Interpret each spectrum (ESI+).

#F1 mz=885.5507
83.086 / 3; 447.219 / 4; 473.197 / 4; 474.204 / 3; 475.211 / 5 <C29H31O6+>; 519.237 / 9; 547.234 / 100 <C33H31N4O4+>; 575.233 / 2; 579.261 / 13 <C34H35N4O5+>; 606.247 / 14 <C35H34N4O6+•>; 607.255 / 62 <C35H35N4O6+>; 857.555 / 3; 885.560 / 6 <precursor>
Identity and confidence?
Tentatively Pheophytin-b, C=Cc1c(C)c2cc3nc(c4c5[nH]c(cc6nc(cc1[nH]2)C(C=O)=C6CC)c(C)c5C(=O)C4C(=O)OC)C(CCC(=O)OCC=C(C)CCCC(C)CCCC(C)CCCC(C)C)C3C or a related isomer (C55H72N4O6, [M+H]+). Likely class: Tetrapyrroles and derivatives. Estimated probability 0.66. Eluted at 474 s.
Candidates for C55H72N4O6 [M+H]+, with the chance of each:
  Pheophytin-b, C=Cc1c(C)c2cc3nc(c4c5[nH]c(cc6nc(cc1[nH]2)C(C=O)=C6CC)c(C)c5C(=O)C4C(=O)OC)C(CCC(=O)OCC=C(C)CCCC(C)CCCC(C)CCCC(C)C)C3C: 66%
  not listed: 34%

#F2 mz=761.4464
95.086 / 2; 99.092 / 2; 184.074 / 6; 195.003 / 6; 230.993 / 2; 285.242 / 5 <C17H33O3+>; 325.235 / 18 <C17H34NaO4+>; 535.433 / 100; 551.248 / 12 <C23H44NaO11S+>; 572.472 / 3; 577.451 / 2; 761.451 / 6 <precursor>
Best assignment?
Probably SQDG 28:0, C37H70O12S, as [M+Na]+. Estimated probability 0.72. Eluted at 482 s.

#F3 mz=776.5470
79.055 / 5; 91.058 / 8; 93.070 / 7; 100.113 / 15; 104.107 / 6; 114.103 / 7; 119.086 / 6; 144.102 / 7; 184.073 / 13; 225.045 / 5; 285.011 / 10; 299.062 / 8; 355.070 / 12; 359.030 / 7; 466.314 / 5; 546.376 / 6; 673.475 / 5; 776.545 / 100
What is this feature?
Small ions: 119.086 C9H11+, 104.107 C5H14NO+, 100.113 C6H14N+, 93.070 C7H9+, 79.055 C6H7+. Often a marker: 104.107 (choline); isomers are possible. Eluted at 478 s.

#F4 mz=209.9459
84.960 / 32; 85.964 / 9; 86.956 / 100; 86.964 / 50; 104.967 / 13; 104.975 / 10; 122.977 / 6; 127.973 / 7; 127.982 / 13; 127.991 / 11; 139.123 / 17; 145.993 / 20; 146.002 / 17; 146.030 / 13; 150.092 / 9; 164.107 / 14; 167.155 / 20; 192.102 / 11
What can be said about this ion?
Reads as inorganic or metal-containing ion. Estimated probability 0.80. Eluted at 494 s.

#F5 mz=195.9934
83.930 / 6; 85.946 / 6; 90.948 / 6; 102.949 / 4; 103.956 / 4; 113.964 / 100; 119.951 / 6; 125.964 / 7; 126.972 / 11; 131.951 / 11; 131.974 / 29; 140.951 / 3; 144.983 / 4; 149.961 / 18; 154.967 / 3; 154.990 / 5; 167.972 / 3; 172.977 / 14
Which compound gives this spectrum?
Reads as inorganic or metal-containing ion. Estimated probability 0.80. Eluted at 496 s.

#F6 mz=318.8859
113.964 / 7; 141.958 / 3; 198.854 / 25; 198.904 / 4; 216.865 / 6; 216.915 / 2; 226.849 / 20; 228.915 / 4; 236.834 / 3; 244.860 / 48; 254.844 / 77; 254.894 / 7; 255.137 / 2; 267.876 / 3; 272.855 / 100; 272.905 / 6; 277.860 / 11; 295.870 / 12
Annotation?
Reads as inorganic or metal-containing ion. Estimated probability 0.80. Eluted at 487 s.

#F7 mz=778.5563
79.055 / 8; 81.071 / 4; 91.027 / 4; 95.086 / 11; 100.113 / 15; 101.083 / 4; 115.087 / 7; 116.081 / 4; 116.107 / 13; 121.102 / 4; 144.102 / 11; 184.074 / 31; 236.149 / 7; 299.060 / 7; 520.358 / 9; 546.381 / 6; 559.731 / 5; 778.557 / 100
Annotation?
Small ions: 121.102 C9H13+, 115.087 C5H11N2O+, 100.113 C6H14N+, 95.086 C7H11+, 81.071 C6H9+, 79.055 C6H7+. Eluted at 473 s.

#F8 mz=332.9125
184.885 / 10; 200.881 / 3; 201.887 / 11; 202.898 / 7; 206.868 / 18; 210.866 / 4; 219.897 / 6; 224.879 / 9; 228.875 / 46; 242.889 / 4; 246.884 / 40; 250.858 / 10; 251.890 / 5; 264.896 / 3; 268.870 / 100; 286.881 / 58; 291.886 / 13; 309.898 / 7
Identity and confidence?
Reads as inorganic or metal-containing ion. Estimated probability 0.80. Eluted at 486 s.

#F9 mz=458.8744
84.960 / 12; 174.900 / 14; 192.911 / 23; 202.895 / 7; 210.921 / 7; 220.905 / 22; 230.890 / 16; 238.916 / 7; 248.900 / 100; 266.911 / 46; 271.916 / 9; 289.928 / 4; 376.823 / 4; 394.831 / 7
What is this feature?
Reads as inorganic or metal-containing ion. Estimated probability 0.80. Eluted at 490 s.

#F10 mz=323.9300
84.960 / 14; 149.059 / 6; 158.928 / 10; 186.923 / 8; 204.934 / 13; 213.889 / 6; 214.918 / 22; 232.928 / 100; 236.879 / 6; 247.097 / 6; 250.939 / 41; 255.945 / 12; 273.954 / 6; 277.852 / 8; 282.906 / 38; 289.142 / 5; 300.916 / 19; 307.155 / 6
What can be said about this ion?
Reads as inorganic or metal-containing ion. Estimated probability 0.80. Eluted at 490 s.

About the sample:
MS platform: Q Exactive
Run type: blank
Project: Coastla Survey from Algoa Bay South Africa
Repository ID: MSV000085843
